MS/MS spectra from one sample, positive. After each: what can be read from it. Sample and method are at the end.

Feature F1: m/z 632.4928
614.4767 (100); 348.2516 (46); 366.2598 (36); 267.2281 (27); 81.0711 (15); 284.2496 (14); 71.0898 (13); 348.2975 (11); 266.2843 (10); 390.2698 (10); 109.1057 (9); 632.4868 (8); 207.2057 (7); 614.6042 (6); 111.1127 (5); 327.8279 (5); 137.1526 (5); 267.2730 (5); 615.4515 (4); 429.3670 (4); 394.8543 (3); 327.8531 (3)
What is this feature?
The ion is C35H70NO6S+. RT = 4.3 min

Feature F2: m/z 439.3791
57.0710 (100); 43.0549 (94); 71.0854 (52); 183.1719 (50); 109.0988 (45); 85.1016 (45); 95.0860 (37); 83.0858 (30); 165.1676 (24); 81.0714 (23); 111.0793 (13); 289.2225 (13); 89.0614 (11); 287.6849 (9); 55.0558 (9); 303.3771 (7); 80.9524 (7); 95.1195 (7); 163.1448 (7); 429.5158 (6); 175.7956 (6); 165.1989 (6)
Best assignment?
The ion is C27H51O4+. Possibly formed in the source. RT = 4.3 min.
Peaks: 43.0549 = C3H7+; 71.0854 = C5H11+; 83.0858 = C6H11+; 85.1016 = C6H13+; 95.0860 = C7H11+; 111.0793 = C7H11O+

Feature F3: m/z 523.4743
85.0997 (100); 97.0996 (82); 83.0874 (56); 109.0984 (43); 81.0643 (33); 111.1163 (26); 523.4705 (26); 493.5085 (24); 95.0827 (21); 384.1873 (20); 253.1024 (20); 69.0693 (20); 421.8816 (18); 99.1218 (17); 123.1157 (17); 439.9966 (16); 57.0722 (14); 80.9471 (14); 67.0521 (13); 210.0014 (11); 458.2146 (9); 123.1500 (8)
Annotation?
Low-mass fragments fit 111.1163 C8H15+, 69.0693 C5H9+. RT = 4.4 min

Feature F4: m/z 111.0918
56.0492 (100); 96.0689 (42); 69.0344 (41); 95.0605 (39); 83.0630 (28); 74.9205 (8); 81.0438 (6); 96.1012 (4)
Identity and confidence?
The ion is C6H11N2+. Likely class: Azoles. This scan alone may not settle the call. RT = 4.4 min.
Peaks: 56.0492 = C3H6N+ (loss of C3H5N); 81.0438 = C4H5N2+ (loss of C2H6); 95.0605 = C5H7N2+ (loss of CH4)

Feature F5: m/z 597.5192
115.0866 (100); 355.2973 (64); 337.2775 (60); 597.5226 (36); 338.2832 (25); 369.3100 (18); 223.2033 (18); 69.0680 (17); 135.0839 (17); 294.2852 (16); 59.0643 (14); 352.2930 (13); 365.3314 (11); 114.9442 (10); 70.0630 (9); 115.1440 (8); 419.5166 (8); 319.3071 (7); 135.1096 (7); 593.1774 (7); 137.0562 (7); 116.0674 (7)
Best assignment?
[M+H]+ of C35H68N2O5; probably CCCCCCCCCCCCCCC(=O)OC(CCCCCCC)CCCCCCC(=O)NC(CCCN)C(=O)O or a near isomer. RT = 4.5 min

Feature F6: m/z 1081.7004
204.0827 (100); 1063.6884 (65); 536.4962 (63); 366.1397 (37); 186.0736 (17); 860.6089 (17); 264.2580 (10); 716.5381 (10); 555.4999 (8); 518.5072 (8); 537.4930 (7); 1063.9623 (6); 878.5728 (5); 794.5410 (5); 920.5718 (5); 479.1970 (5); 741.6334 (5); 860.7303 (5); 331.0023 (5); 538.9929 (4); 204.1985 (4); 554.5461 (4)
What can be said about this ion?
Best ion formula, uncertain: C54H101N2O19+. RT = 4.6 min

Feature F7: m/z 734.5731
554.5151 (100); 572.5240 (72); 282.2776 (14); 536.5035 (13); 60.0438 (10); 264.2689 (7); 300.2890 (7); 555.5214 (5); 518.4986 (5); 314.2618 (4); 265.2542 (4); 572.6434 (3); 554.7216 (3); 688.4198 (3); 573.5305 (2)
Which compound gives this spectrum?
Low-mass fragments fit 60.0438 C2H6NO+. Candidate ion formulas, none certain: C47H76NO5+, score 0.47. RT = 4.7 min

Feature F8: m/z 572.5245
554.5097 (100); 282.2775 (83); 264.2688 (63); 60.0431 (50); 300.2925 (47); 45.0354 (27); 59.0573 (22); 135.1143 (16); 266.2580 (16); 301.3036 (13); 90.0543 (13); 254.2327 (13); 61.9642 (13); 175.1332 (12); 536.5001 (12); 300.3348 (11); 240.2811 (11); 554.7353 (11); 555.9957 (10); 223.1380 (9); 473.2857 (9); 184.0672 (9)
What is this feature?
Best ion formula, uncertain: C34H70NO5+. RT = 4.7 min

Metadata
Organism: Mus musculus
Study design: Stool and cecal contents from mice were compared across groups: germ free controls, mice humanized with microbiota from an alcoholic cirrhosis donor, and those also treated with Lactobacillus rhamnosus GG. The study asks how alcohol-associated microbiota and LGG affect gut metabolism.
Run details: method: Q-TOF positive mode, MS/MS, CSH column
Title: Metabolomics Workbench ST000321 - GNPS - Effects of LGG on current drinkers gut metabolism
Tags: Metabolomics Workbench, ST000321, Metabolomics
MassIVE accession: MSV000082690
